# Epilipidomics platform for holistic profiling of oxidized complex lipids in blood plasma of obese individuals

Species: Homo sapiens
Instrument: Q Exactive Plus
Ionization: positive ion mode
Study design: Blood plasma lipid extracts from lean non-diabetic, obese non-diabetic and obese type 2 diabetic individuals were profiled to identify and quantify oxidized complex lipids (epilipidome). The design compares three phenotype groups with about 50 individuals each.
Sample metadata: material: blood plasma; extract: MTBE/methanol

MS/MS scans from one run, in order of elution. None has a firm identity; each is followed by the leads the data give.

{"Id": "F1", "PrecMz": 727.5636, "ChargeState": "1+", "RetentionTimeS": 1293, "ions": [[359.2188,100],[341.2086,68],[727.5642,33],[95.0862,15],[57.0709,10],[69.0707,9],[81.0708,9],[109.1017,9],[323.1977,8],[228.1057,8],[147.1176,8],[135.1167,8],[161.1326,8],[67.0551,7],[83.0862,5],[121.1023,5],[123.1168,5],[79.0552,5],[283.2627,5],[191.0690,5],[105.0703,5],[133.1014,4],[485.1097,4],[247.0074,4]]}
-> Ion formula probably C47H76NaO4+.

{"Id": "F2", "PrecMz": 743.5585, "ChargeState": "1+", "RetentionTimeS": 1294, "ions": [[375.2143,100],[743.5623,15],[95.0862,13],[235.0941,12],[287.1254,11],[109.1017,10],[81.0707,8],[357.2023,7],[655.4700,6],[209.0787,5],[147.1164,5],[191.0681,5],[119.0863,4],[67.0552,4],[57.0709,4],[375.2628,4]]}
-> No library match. Formula: undetermined. Low-mass fragments fit 109.1017 C8H13+, 95.0862 C7H11+.

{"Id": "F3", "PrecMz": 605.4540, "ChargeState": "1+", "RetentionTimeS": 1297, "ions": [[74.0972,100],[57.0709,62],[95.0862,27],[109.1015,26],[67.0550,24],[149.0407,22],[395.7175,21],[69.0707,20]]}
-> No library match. Formula: undetermined. Low-mass fragments fit 109.1015 C8H13+, 95.0862 C7H11+, 74.0972 C4H12N+.

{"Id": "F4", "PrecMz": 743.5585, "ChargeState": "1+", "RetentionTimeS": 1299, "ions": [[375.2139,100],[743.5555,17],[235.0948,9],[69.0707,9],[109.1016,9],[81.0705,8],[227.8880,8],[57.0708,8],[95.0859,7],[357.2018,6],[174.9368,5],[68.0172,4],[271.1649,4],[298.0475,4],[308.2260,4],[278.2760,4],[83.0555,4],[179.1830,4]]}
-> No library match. Formula: undetermined. Low-mass fragments fit 109.1016 C8H13+, 95.0859 C7H11+, 81.0705 C6H9+.

{"Id": "F5", "PrecMz": 563.4435, "ChargeState": "1+", "RetentionTimeS": 1301, "ions": [[209.1179,100,"C12H17O3+"],[71.0863,67,"C5H11+"],[57.0708,62,"C4H9+"],[81.0707,50,"C6H9+"],[391.8008,45]]}
-> C36H60NaO3+; most likely C36H60O3 as [M+Na]+. No structure assigned. A better scan would help confirm this.
Possible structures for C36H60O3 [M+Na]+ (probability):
- CC(=O)CCCCCCC(=O)OC1CCC2(C)C(=CCC3C2CCC2(C)C(C(C)CCCC(C)C)CCC32)C1 (0.12)
- CC(C)CCCC(C)C1CCC2C3CC=C4CC(OC(=O)CCCCCCCC=O)CCC4(C)C3CCC12C (0.11)
- something else (0.77)

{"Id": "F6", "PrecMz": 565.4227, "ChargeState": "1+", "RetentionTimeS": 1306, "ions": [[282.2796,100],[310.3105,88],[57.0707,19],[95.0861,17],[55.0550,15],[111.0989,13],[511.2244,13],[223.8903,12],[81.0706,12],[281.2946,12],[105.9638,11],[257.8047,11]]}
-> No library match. Formula: undetermined. Low-mass fragments fit 95.0861 C7H11+, 81.0706 C6H9+.

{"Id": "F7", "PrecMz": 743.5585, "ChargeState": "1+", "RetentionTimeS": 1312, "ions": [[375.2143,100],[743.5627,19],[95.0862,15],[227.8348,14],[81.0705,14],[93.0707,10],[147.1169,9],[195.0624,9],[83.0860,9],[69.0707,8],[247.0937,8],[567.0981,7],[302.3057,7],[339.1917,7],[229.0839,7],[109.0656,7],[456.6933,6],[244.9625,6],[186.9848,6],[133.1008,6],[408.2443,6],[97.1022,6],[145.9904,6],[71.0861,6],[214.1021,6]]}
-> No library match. Formula: undetermined. Low-mass fragments fit 109.0656 C7H9O+, 95.0862 C7H11+, 93.0707 C7H9+, 83.0860 C6H11+, 81.0705 C6H9+, 71.0861 C5H11+.

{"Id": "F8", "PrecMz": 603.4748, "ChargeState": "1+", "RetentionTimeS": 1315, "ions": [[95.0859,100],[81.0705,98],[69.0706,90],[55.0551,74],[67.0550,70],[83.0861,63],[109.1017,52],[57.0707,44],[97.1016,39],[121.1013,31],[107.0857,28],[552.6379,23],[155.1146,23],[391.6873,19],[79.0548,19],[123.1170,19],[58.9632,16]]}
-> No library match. Formula candidates: C34H68O6P+ 0.65. Top candidate: [M+H]+ of C34H67O6P. If C34H68O6P+: fragments: 123.1170 C9H15+, 121.1013 C9H13+, 109.1017 C8H13+, 107.0857 C8H11+, 97.1016 C7H13+, 95.0859 C7H11+, 83.0861 C6H11+, 81.0705 C6H9+, 79.0548 C6H7+, 69.0706 C5H9+, 67.0550 C5H7+, 57.0707 C4H9+, 55.0551 C4H7+.

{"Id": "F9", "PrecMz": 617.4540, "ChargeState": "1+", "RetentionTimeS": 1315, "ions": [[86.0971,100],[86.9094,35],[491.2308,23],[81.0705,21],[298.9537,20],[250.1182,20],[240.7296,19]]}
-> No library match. Formula: undetermined. Low-mass fragments fit 86.0971 C5H12N+, 81.0705 C6H9+.

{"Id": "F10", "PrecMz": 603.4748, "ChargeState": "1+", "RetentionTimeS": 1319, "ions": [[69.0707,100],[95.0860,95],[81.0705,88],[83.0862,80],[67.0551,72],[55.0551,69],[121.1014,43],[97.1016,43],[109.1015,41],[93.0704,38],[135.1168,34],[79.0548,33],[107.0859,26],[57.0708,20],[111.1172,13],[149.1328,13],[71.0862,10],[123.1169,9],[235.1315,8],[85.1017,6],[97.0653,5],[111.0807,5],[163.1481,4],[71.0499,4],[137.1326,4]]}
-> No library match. Formula: undetermined. Low-mass fragments fit 149.1328 C11H17+, 123.1169 C9H15+, 121.1014 C9H13+, 111.1172 C8H15+, 109.1015 C8H13+, 107.0859 C8H11+, 97.1016 C7H13+, 95.0860 C7H11+, 93.0704 C7H9+, 85.1017 C6H13+, 83.0862 C6H11+, 81.0705 C6H9+, 79.0548 C6H7+, 71.0862 C5H11+.

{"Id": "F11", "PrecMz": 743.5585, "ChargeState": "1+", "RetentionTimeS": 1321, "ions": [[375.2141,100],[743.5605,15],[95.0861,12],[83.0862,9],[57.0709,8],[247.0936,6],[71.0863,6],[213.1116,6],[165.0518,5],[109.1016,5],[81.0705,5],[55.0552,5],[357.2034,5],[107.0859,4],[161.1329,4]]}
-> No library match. Formula: undetermined. Low-mass fragments fit 109.1016 C8H13+, 95.0861 C7H11+, 83.0862 C6H11+, 81.0705 C6H9+.

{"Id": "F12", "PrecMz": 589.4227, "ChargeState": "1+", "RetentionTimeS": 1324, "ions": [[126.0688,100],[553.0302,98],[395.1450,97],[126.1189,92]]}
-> Ion formula probably C32H62O7P+. A better scan would help confirm this.

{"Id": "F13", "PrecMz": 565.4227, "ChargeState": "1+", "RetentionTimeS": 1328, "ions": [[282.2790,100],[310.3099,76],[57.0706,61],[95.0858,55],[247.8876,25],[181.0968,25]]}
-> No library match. Formula: undetermined. Low-mass fragments fit 95.0858 C7H11+, 57.0706 C4H9+.

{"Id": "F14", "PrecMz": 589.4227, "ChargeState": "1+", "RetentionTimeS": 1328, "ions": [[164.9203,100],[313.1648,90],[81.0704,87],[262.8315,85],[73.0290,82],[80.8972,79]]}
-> Ion formula probably C32H62O7P+. A better scan would help confirm this.

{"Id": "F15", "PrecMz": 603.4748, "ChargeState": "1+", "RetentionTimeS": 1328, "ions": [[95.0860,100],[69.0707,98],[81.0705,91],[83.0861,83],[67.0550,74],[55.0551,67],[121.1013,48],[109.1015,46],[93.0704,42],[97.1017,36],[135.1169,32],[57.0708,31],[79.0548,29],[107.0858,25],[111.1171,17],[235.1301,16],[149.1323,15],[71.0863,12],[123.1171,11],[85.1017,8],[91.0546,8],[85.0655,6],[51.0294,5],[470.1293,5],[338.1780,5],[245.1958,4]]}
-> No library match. Formula: undetermined. Low-mass fragments fit 123.1171 C9H15+, 121.1013 C9H13+, 111.1171 C8H15+, 109.1015 C8H13+, 107.0858 C8H11+, 97.1017 C7H13+, 95.0860 C7H11+, 93.0704 C7H9+, 91.0546 C7H7+, 85.1017 C6H13+, 85.0655 C5H9O+, 83.0861 C6H11+, 81.0705 C6H9+, 79.0548 C6H7+, 71.0863 C5H11+.
